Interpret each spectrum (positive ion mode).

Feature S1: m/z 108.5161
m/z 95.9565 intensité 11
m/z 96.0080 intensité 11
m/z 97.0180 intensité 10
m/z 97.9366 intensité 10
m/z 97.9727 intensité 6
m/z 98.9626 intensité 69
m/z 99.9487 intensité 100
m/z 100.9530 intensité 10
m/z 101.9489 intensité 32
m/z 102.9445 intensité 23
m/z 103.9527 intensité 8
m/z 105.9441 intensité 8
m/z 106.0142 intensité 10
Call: Reads as inorganic or metal-containing ion. Confidence 0.80. RT = 810 s

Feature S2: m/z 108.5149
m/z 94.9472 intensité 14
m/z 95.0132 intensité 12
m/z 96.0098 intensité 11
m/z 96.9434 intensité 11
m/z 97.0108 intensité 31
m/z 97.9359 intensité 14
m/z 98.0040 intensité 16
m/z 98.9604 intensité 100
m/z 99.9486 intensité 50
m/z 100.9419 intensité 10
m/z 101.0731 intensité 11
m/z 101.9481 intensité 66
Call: Reads as inorganic or metal-containing ion. Confidence 0.80. RT = 824 s

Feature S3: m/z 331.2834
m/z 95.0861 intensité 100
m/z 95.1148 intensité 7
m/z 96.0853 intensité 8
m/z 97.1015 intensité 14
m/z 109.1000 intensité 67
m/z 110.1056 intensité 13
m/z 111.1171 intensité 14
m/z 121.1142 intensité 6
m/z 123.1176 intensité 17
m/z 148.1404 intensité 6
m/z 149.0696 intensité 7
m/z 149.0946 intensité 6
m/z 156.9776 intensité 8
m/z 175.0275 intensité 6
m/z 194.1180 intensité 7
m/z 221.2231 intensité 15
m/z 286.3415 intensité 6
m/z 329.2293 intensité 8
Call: Likely formula C19H38O4 ([M+H]+, ion C19H39O4+). Confidence 0.79. RT = 826 s.
Annotated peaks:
- 95.0861 C7H11+
- 97.1015 C7H13+
- 109.1000 C8H13+
- 111.1171 C8H15+
- 123.1176 C9H15+
- 149.0946 C10H13O+

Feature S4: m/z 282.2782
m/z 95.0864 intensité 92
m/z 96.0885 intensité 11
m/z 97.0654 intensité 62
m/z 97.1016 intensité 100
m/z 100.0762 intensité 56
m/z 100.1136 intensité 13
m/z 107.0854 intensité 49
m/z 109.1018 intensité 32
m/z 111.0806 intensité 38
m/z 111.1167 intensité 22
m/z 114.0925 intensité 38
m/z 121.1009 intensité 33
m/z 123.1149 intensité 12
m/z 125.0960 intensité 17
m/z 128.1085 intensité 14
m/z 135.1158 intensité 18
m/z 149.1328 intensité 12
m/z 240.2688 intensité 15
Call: Ion formula C18H36NO+; adduct and structure open. Confidence 1.00. RT = 817 s.
Annotated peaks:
- 95.0864 C7H11+
- 97.0654 C6H9O+
- 97.1016 C7H13+
- 100.0762 C5H10NO+
- 100.1136 C6H14N+
- 107.0854 C8H11+
- 109.1018 C8H13+
- 111.0806 C7H11O+
- 111.1167 C8H15+
- 114.0925 C6H12NO+
- 121.1009 C9H13+
- 125.0960 C8H13O+
- 128.1085 C7H14NO+
- 135.1158 C10H15+
- 149.1328 C11H17+
- 240.2688 C16H34N+ (loss of C2H2O)

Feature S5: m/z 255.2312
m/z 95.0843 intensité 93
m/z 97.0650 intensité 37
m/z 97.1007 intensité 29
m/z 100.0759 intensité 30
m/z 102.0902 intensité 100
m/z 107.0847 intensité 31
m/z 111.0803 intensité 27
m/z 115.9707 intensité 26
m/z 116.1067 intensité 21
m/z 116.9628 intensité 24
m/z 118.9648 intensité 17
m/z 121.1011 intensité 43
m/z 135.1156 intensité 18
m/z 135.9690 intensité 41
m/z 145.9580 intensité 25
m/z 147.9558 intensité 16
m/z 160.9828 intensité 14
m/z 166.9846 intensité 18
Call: Ion formula probably C16H31O2+. Some main peaks are unassigned, so the spectrum may be mixed. RT = 815 s

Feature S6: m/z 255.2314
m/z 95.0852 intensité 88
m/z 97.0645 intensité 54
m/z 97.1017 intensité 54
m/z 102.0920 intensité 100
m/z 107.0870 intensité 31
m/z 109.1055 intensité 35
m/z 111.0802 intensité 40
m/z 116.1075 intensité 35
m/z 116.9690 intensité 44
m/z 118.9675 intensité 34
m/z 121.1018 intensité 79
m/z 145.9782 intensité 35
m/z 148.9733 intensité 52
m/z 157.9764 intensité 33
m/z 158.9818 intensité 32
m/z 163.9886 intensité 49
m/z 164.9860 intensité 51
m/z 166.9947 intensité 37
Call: Ion formula probably C16H31O2+. Some main peaks are unassigned, so the spectrum may be mixed. RT = 816 s

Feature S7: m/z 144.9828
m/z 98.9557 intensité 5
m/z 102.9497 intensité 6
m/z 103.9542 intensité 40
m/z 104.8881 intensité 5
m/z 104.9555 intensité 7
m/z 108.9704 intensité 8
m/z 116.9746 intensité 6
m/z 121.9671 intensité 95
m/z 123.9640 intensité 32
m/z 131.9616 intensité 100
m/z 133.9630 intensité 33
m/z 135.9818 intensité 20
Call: Ion formula probably C5H2N2NaS+. This spectrum alone may not be enough to confirm it. Some main peaks are unassigned, so the spectrum may be mixed. RT = 825 s

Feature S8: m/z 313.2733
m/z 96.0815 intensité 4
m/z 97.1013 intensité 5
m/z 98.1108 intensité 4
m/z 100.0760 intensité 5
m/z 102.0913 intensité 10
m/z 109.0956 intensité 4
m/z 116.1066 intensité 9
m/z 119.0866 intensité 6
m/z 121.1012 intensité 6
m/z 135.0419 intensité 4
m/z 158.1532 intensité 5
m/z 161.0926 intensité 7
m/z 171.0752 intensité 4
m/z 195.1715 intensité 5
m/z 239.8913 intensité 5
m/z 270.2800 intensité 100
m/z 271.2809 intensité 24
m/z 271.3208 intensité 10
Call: Ion formula probably C19H37O3+. Another ion of the same compound would help confirm this. Some main peaks are unassigned, so the spectrum may be mixed. RT = 827 s

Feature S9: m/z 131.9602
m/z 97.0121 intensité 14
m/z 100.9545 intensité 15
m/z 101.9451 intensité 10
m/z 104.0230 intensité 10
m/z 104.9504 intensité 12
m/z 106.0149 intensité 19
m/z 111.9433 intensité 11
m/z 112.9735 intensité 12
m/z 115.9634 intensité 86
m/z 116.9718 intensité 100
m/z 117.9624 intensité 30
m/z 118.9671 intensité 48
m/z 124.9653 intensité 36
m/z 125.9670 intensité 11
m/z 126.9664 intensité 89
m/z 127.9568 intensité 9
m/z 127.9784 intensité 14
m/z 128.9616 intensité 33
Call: Reads as inorganic or metal-containing ion. Confidence 0.80. RT = 809 s

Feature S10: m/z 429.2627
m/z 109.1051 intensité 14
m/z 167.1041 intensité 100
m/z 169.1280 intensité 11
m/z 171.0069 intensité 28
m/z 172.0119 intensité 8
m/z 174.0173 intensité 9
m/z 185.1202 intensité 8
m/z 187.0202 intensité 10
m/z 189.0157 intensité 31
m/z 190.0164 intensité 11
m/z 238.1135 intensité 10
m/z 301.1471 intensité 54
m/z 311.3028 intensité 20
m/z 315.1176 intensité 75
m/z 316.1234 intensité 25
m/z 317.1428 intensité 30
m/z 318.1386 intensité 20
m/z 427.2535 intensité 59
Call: Ion formula probably C24H38NaO5+. A better scan would help confirm this. RT = 819 s

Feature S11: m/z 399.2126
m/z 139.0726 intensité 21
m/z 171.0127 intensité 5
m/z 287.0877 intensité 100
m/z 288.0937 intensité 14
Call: Ion formula C22H32NaO5+; adduct and structure open. A better scan would help confirm this. Confidence 0.91. RT = 813 s.
Annotated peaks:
- 139.0726 C6H12NaO2+
- 287.0877 C14H16NaO5+

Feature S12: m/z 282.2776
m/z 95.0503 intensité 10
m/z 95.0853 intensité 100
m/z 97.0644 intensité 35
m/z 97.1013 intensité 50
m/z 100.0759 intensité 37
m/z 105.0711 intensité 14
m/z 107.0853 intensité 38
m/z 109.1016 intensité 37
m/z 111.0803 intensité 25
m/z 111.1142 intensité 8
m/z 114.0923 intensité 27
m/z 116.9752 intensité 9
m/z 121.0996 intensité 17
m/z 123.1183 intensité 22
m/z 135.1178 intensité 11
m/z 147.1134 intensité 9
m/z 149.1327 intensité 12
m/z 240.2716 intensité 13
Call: Likely formula C18H35NO ([M+H]+, ion C18H36NO+). Confidence 0.73. RT = 815 s.
Annotated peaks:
- 95.0503 C6H7O+
- 95.0853 C7H11+
- 97.0644 C6H9O+
- 97.1013 C7H13+
- 100.0759 C5H10NO+
- 105.0711 C8H9+
- 107.0853 C8H11+
- 109.1016 C8H13+
- 111.0803 C7H11O+
- 114.0923 C6H12NO+
- 121.0996 C9H13+
- 123.1183 C9H15+
- 135.1178 C10H15+
- 149.1327 C11H17+

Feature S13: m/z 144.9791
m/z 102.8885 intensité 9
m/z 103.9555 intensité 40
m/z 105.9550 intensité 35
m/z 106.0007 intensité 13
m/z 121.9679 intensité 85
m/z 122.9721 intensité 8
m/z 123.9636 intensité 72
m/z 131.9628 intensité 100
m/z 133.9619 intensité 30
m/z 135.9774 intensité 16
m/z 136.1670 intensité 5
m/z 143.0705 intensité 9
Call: Reads as inorganic or metal-containing ion. Confidence 0.80. RT = 808 s

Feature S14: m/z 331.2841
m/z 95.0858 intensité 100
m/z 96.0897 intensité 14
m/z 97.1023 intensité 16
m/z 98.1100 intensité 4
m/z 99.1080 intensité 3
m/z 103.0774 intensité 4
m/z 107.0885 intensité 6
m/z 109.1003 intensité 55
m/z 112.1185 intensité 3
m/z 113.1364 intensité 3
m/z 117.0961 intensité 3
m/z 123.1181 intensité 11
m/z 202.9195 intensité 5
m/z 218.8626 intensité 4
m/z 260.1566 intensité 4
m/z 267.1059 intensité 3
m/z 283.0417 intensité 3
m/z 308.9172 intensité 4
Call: Likely formula C19H38O4 ([M+H]+, ion C19H39O4+). Confidence 0.76. RT = 826 s.
Annotated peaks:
- 95.0858 C7H11+
- 97.1023 C7H13+
- 109.1003 C8H13+
- 123.1181 C9H15+

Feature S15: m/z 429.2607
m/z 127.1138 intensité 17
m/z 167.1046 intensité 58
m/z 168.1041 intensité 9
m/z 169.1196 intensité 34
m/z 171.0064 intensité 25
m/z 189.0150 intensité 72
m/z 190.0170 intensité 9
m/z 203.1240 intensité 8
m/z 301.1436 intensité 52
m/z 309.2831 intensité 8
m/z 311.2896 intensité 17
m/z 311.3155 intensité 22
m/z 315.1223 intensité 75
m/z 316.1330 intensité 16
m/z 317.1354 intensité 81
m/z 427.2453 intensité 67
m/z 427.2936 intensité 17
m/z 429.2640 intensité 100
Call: Ion formula probably C24H38NaO5+. Confidence 0.89. RT = 823 s.
Annotated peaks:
- 167.1046 C8H16NaO2+
- 169.1196 C8H18NaO2+
- 189.0150 C8H6NaO4+
- 301.1436 C16H22NaO4+
- 315.1223 C16H20NaO5+
- 317.1354 C16H22NaO5+
- 429.2640 C24H38NaO5+ (precursor)

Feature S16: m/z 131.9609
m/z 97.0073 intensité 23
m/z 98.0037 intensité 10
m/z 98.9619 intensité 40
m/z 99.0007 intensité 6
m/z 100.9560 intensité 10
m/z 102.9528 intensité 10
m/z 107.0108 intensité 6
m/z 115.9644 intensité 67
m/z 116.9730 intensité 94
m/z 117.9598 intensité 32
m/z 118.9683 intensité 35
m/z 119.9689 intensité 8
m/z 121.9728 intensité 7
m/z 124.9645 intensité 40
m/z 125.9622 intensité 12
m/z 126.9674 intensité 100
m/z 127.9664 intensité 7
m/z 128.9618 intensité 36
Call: Reads as inorganic or metal-containing ion. Confidence 0.80. RT = 808 s

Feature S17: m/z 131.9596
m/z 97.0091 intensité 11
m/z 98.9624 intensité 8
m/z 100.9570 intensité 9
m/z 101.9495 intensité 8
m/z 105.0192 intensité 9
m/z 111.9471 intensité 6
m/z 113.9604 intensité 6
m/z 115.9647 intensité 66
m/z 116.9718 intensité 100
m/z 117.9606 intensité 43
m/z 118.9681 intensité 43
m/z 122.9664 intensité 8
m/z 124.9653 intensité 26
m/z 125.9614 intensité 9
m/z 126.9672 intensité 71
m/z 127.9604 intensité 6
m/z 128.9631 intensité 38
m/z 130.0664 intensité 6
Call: Reads as inorganic or metal-containing ion. Confidence 0.80. RT = 823 s

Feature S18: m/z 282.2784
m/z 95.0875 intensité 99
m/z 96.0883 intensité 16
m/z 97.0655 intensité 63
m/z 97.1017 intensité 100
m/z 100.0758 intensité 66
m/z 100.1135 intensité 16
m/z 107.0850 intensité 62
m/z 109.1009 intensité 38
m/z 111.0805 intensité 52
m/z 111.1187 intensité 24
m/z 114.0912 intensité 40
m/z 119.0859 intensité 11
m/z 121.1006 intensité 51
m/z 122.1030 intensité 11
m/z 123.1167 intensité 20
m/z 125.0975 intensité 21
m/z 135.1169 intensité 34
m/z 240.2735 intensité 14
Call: Ion formula C18H36NO+; adduct and structure open. Confidence 1.00. RT = 816 s.
Annotated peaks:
- 95.0875 C7H11+
- 97.0655 C6H9O+
- 97.1017 C7H13+
- 100.0758 C5H10NO+
- 100.1135 C6H14N+
- 107.0850 C8H11+
- 109.1009 C8H13+
- 111.0805 C7H11O+
- 111.1187 C8H15+
- 114.0912 C6H12NO+
- 119.0859 C9H11+
- 121.1006 C9H13+
- 123.1167 C9H15+
- 125.0975 C8H13O+
- 135.1169 C10H15+

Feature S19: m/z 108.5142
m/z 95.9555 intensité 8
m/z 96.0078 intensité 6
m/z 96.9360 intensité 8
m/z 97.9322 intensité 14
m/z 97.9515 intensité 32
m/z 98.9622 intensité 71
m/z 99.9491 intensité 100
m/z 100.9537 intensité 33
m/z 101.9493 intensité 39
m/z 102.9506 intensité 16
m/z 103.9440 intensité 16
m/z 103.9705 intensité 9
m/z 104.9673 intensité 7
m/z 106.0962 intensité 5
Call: Reads as inorganic or metal-containing ion. Confidence 0.80. RT = 807 s

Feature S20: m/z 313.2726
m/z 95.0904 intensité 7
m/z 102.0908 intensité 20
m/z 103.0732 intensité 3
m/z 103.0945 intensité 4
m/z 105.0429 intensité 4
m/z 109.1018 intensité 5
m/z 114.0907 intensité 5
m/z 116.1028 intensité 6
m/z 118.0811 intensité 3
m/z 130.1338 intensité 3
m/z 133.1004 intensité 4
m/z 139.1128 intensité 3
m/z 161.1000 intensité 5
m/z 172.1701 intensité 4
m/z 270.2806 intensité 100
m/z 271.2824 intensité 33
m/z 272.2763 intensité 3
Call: Ion formula C19H37O3+; adduct and structure open. Another ion of the same compound would help confirm this. Some main peaks are unassigned, so the spectrum may be mixed. RT = 827 s

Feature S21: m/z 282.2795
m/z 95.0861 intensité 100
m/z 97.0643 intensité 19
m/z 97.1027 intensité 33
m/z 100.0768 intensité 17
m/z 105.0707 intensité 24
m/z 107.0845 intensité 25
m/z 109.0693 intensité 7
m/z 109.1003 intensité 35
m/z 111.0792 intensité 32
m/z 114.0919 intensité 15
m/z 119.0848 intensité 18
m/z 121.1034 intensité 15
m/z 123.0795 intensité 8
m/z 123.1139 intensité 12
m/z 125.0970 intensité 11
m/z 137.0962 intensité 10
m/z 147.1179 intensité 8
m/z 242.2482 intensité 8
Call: Likely formula C18H35NO ([M+H]+, ion C18H36NO+). Confidence 0.70. RT = 811 s.
Annotated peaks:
- 95.0861 C7H11+
- 97.0643 C6H9O+
- 97.1027 C7H13+
- 100.0768 C5H10NO+
- 105.0707 C8H9+
- 107.0845 C8H11+
- 109.1003 C8H13+
- 111.0792 C7H11O+
- 114.0919 C6H12NO+
- 119.0848 C9H11+
- 123.0795 C8H11O+
- 125.0970 C8H13O+
- 137.0962 C9H13O+
- 147.1179 C11H15+
- 242.2482 C15H32NO+ (loss of C3H4)

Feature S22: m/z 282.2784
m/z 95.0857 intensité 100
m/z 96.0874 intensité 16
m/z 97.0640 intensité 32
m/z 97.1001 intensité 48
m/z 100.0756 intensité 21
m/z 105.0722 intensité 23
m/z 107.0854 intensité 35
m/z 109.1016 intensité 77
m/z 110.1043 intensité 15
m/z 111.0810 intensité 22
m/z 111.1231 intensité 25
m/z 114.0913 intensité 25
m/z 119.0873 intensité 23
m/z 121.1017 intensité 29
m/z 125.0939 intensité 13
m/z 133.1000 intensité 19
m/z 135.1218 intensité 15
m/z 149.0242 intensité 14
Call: Likely formula C18H35NO ([M+H]+, ion C18H36NO+). Confidence 0.71. RT = 809 s.
Annotated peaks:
- 95.0857 C7H11+
- 97.0640 C6H9O+
- 97.1001 C7H13+
- 100.0756 C5H10NO+
- 107.0854 C8H11+
- 109.1016 C8H13+
- 111.0810 C7H11O+
- 114.0913 C6H12NO+
- 119.0873 C9H11+
- 121.1017 C9H13+
- 133.1000 C10H13+

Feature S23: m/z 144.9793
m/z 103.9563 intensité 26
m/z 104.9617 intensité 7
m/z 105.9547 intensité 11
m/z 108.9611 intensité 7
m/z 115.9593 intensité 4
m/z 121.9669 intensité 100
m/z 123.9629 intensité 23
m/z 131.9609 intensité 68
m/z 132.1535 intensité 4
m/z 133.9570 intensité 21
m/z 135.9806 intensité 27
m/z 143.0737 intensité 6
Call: Reads as inorganic or metal-containing ion. Confidence 0.80. RT = 821 s

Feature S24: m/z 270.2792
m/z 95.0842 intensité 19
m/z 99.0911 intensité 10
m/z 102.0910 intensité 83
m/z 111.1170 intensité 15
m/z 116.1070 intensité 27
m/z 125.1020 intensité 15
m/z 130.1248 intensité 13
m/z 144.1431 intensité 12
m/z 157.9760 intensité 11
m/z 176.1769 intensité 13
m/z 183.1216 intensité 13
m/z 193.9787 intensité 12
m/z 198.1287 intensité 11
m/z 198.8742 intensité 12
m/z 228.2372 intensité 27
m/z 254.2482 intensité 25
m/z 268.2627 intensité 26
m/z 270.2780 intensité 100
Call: Ion formula probably C17H36NO+. RT = 824 s

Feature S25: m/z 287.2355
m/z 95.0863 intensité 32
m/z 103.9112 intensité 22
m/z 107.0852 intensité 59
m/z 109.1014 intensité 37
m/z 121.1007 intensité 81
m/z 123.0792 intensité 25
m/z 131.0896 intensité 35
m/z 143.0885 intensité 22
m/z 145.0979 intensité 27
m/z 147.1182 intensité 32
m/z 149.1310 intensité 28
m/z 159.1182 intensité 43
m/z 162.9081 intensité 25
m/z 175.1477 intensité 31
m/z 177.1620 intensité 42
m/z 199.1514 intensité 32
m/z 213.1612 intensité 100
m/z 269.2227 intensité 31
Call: Ion formula C20H31O+; adduct and structure open. Some main peaks are unassigned, so the spectrum may be mixed. RT = 829 s

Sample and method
Source: Penicillium solitum
Mass spectrometer: compact
Preparation in this study: Cultures grown on Cheese Curd Agar, extracted with acetonitrile, analysed by LC-MS/MS on a Bruker compact instrument.
Genotype: laeA knockout
Extract: acetonitrile
Method: LC-MS/MS, Bruker compact
Medium: Cheese Curd Agar
Title: 20200304 WT laeA P.solitum extracts
Tags: fungi, laeA
